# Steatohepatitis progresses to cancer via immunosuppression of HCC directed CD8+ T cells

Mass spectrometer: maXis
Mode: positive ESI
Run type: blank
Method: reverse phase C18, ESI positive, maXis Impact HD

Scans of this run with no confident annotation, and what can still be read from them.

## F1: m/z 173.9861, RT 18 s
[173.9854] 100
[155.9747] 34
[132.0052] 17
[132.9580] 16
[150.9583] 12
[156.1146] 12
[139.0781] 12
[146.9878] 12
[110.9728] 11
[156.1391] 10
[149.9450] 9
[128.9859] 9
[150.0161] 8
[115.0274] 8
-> Likely inorganic or metal-containing ion. This scan alone may not settle the call.

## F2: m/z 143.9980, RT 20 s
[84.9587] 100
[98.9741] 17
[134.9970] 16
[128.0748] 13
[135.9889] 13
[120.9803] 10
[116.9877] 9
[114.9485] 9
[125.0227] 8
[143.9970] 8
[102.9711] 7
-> Tentative composition C3H8Cl2NO+. This ion alone may not settle the call. Much of the strong signal is not assigned to this ion.

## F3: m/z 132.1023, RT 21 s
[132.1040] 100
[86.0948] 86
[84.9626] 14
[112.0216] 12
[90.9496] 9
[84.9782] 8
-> Fragments with one fitting formula: 86.0948 C5H12N+. Ranked ion formulas (unconfirmed): C6H14NO2+, score 0.22. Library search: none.

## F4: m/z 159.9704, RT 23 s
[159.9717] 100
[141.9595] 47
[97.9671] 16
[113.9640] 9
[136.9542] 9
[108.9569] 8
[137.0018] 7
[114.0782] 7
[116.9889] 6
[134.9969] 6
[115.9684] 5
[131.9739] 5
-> Tentative composition C4H2NO4S+. This spectrum alone may not be enough to confirm it.

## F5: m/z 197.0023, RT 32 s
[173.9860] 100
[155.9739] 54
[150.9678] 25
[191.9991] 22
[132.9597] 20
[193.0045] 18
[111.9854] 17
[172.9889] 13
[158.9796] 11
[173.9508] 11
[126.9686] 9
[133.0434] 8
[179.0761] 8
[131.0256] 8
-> Likely inorganic or metal-containing ion.

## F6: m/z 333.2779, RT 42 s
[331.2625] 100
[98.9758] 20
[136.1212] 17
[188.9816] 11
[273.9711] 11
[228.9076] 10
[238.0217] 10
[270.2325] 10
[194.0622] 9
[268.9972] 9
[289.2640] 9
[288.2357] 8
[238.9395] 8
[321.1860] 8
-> Ranked ion formulas (unconfirmed): C22H37O2+, score 0.13. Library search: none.

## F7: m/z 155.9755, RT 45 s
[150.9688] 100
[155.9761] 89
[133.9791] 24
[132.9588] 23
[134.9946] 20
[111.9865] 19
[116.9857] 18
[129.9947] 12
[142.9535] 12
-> Likely inorganic or metal-containing ion.

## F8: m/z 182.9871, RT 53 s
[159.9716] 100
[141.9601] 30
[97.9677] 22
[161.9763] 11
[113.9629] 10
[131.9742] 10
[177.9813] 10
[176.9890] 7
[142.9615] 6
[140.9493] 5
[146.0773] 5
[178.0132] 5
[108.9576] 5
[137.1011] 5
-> Likely inorganic or metal-containing ion.

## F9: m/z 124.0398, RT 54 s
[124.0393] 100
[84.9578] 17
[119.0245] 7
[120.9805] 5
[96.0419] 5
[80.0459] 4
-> Tentative composition C6H6NO2+. This scan alone may not settle the call.

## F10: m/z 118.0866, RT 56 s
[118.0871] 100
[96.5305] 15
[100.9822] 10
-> Tentative composition C5H12NO2+. This scan alone may not settle the call.

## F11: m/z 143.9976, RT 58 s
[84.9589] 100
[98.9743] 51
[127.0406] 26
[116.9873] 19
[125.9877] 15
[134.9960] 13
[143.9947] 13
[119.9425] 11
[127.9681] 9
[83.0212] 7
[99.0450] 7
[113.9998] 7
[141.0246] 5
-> Likely inorganic or metal-containing ion.

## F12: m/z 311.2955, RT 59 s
[311.2967] 100 [C20H39O2+ (precursor)]
[265.2527] 52 [C18H33O+ loss of C2H6O]
[135.1174] 42 [C10H15+]
[247.2422] 37 [C18H31+ loss of C2H8O2]
[121.1004] 30 [C9H13+]
[107.0885] 21
[309.2801] 20
[95.0864] 19 [C7H11+]
[263.2365] 18 [C18H31O+ loss of C2H8O]
[266.2682] 18
[169.1640] 16
[245.2255] 16 [C18H29+ loss of C2H10O2]
[177.1628] 15
[139.1501] 14
-> A weak lead: FA 18:1 ethyl ester, C20H38O2, [M+H]+.

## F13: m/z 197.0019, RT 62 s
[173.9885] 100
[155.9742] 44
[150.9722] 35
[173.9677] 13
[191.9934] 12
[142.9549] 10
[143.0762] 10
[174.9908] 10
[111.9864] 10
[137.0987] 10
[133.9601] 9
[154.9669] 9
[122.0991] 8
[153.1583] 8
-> Likely inorganic or metal-containing ion.

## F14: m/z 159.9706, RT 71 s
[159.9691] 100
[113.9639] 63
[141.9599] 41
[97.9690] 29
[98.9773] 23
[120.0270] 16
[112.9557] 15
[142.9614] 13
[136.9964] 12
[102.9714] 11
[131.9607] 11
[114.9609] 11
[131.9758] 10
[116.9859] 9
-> Likely inorganic or metal-containing ion.

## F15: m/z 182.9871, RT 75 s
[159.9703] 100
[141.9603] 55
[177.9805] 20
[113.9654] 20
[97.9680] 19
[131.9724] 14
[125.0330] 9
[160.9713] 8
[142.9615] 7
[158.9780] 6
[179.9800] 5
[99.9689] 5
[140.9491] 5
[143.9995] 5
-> Likely inorganic or metal-containing ion.

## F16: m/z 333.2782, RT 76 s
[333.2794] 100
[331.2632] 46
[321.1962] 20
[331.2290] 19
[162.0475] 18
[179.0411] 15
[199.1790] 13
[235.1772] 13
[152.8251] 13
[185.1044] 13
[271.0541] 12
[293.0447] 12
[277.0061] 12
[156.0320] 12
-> Tentative composition C22H37O2+. This scan alone may not settle the call.

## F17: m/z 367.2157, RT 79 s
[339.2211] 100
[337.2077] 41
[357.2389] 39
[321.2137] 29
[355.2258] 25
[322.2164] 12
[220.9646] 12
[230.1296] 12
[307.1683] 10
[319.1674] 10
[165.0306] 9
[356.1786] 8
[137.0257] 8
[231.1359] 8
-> Precursor loses CO to 339.2211, CH2O to 337.2077. No confident formula. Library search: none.

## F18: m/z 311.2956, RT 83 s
[311.2957] 100 [C20H39O2+ (precursor)]
[247.2439] 53 [C18H31+ loss of C2H8O2]
[95.0854] 44 [C7H11+]
[265.2531] 37 [C18H33O+ loss of C2H6O]
[266.2584] 36
[149.1311] 36 [C11H17+]
[309.2811] 35
[263.2379] 33 [C18H31O+ loss of C2H8O]
[97.0999] 29 [C7H13+]
[97.0634] 26 [C6H9O+]
[121.1030] 25
[135.1200] 22
[191.1832] 22
[175.1518] 19
-> Likely formula C20H38O2 ([M+H]+, ion C20H39O2+).

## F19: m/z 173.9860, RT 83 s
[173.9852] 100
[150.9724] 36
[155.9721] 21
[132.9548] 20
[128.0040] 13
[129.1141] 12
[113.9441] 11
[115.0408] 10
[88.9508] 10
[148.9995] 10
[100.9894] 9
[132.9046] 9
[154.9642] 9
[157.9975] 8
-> Tentative composition C5H4NO4S+. This scan alone may not settle the call.

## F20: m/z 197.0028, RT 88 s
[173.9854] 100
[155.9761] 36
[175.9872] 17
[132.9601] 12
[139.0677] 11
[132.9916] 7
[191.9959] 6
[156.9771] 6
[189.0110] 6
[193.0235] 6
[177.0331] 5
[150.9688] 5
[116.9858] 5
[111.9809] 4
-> Likely inorganic or metal-containing ion.

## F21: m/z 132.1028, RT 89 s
[132.1022] 100 [C6H14NO2+ (precursor)]
[86.0964] 76 [C5H12N+ loss of CH2O2]
[122.0193] 12
[97.9909] 10
-> Likely formula C6H13NO2 ([M+H]+, ion C6H14NO2+).
Structure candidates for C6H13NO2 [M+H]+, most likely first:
  Isoleucine, CCC(C)C(N)C(=O)O 0.26
  Leucine, CC(C)CC(N)C(=O)O 0.04
  not listed 0.70

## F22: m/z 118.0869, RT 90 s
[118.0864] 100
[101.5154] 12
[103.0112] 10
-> The ion is C5H12NO2+. This scan alone may not settle the call.

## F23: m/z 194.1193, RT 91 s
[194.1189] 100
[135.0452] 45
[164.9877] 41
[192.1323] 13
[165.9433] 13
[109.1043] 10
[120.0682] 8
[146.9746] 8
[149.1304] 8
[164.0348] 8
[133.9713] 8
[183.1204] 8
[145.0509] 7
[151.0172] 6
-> The ion is C11H16NO2+. This scan alone may not settle the call.

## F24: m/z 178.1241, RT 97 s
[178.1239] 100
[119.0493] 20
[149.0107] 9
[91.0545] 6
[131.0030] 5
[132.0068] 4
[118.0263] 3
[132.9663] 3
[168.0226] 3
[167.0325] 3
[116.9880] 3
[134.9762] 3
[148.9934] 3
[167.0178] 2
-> The ion is C11H16NO+.

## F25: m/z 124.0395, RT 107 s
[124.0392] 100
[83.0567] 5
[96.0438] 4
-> The ion is C6H6NO2+. This scan alone may not settle the call.

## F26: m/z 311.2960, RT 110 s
[265.2526] 100 [C18H33O+ loss of C2H6O]
[311.2973] 38 [C20H39O2+ (precursor)]
[79.0533] 32 [C6H7+]
[111.1174] 30 [C8H15+]
[97.0996] 25 [C7H13+]
[247.2472] 24
[81.0663] 22
[109.1015] 17 [C8H13+]
[125.1380] 17
[239.0941] 17
[134.0046] 14
[304.3006] 14
[151.0368] 13
[239.0391] 13
-> Probably FA 18:1 ethyl ester, C20H38O2, as [M+H]+.

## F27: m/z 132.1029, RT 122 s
[132.1022] 100 [C6H14NO2+ (precursor)]
[86.0954] 79 [C5H12N+ loss of CH2O2]
[87.0967] 13
[124.0542] 11
[93.0210] 9
[110.0187] 8
[118.0336] 8
[90.9454] 7
[100.0149] 7
[113.9630] 7
[119.0179] 6
[129.0247] 6
-> Likely formula C6H13NO2 ([M+H]+, ion C6H14NO2+).
Structure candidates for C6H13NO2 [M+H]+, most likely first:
  Leucine, CC(C)CC(N)C(=O)O 0.26
  Isoleucine, CCC(C)C(N)C(=O)O 0.03
  not listed 0.71

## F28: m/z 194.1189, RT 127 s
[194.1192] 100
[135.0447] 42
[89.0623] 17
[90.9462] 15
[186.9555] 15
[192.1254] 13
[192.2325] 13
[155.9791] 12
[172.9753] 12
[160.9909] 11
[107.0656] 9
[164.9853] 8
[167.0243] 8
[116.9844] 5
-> Tentative composition C11H16NO2+. This scan alone may not settle the call.

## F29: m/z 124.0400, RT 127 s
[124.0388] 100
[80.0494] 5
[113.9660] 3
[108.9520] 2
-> Likely formula C6H5NO2 ([M+H]+, ion C6H6NO2+).
